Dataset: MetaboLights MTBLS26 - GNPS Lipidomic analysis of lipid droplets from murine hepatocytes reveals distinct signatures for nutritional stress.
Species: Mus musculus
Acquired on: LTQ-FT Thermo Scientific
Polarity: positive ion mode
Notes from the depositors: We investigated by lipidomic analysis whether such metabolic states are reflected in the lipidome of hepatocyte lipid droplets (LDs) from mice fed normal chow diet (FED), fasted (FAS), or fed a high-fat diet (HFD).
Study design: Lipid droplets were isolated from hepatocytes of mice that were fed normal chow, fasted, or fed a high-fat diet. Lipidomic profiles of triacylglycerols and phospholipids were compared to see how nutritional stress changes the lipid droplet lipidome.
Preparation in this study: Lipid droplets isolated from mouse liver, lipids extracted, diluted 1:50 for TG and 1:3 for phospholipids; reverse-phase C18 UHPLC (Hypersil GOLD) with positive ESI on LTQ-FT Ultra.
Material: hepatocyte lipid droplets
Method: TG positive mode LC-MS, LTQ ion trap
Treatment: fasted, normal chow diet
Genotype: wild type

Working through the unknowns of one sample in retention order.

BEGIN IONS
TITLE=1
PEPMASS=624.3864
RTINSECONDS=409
184.1129 313 C13H14N+
185.1790 48
186.1588 47
221.1804 54
359.2255 48
424.2453 203 C19H39NO7P+
439.3086 999
555.8304 46
606.9939 48
END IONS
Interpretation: Ion formula probably C30H59NO10P+. This scan alone may not settle the call. Estimated probability 0.71.

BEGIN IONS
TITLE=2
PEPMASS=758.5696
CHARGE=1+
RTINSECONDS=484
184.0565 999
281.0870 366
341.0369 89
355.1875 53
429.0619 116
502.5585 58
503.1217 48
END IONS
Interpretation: Ion formula probably C42H81NO8P+.

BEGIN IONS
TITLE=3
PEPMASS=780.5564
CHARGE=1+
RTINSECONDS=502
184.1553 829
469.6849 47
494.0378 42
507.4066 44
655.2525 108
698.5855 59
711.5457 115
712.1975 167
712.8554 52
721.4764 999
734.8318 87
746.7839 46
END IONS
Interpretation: Tentatively the lipid PC 36:5 (C44H79NO8P, [M]+).

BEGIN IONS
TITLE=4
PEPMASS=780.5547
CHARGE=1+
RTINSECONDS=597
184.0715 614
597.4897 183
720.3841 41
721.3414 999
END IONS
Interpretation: Ion formula probably C44H79NO8P+. Some main peaks are unassigned, so the spectrum may be mixed.

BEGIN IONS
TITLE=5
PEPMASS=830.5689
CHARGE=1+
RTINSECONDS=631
605.2837 45
645.6724 110
647.5549 89
685.3099 54
770.4660 175
771.4864 999 C43H73NaO8P+ (loss of C3H9N)
END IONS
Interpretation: Ion formula probably C46H82NNaO8P+. Estimated probability 0.60.

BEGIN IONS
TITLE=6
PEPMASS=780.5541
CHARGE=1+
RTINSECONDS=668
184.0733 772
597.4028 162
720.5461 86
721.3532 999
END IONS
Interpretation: Ion formula probably C44H79NO8P+. Some main peaks are unassigned, so the spectrum may be mixed.

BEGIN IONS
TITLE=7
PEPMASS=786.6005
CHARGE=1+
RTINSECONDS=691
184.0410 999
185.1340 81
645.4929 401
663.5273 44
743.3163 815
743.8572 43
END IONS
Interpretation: Ion formula probably C44H85NO8P+. Some main peaks are unassigned, so the spectrum may be mixed.

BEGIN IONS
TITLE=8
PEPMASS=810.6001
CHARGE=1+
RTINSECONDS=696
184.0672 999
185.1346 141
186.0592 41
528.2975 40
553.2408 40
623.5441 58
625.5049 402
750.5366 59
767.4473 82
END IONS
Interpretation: Ion formula probably C46H85NO8P+. Some main peaks are unassigned, so the spectrum may be mixed.
